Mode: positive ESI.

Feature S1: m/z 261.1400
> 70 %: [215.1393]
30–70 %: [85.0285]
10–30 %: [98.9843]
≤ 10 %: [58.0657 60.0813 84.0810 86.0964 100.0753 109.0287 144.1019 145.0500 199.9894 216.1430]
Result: Low-mass fragments fit 84.0810 C5H10N+, 60.0813 C3H10N+. tR 20 s.

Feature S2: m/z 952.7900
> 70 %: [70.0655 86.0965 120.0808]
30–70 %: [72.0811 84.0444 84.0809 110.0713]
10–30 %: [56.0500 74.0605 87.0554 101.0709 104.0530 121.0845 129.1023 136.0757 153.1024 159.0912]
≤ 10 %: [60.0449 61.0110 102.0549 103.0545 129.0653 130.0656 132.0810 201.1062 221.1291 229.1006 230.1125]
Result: Low-mass fragments fit 159.0912 C10H11N2+, 153.1024 C8H13N2O+, 136.0757 C8H10NO+, 129.1023 C6H13N2O+, 120.0808 C8H10N+, 110.0713 C5H8N3+, 102.0549 C4H8NO2+, 101.0709 C4H9N2O+, 87.0554 C3H7N2O+, 86.0965 C5H12N+, 84.0809 C5H10N+, 84.0444 C4H6NO+, 74.0605 C3H8NO+, 72.0811 C4H10N+, 70.0655 C4H8N+, 56.0500 C3H6N+. Commonly read as 159.0912 (tryptophan immonium), 136.0757 (tyrosine immonium), 120.0808 (phenylalanine immonium), though other structures fit. tR 269 s.

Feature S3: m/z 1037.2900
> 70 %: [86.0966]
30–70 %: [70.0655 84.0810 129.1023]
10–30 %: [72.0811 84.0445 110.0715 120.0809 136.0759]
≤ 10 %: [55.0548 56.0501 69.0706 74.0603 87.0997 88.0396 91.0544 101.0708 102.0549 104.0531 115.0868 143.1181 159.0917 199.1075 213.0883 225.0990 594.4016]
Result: Low-mass fragments fit 159.0917 C10H11N2+, 143.1181 C7H15N2O+, 136.0759 C8H10NO+, 129.1023 C6H13N2O+, 120.0809 C8H10N+, 110.0715 C5H8N3+, 102.0549 C4H8NO2+, 101.0708 C4H9N2O+, 86.0966 C5H12N+, 84.0810 C5H10N+, 84.0445 C4H6NO+, 74.0603 C3H8NO+, 72.0811 C4H10N+, 70.0655 C4H8N+. Commonly read as 136.0759 (tyrosine immonium), 120.0809 (phenylalanine immonium), 110.0715 (histidine immonium), though other structures fit. tR 271 s.

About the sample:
Species: Mus musculus
MS platform: Q Exactive
Preparation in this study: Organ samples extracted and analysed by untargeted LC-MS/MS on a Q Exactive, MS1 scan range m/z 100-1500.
Material: brain
Sex: female
Data set: ABX 3D Mouse Plates 22-28
Repository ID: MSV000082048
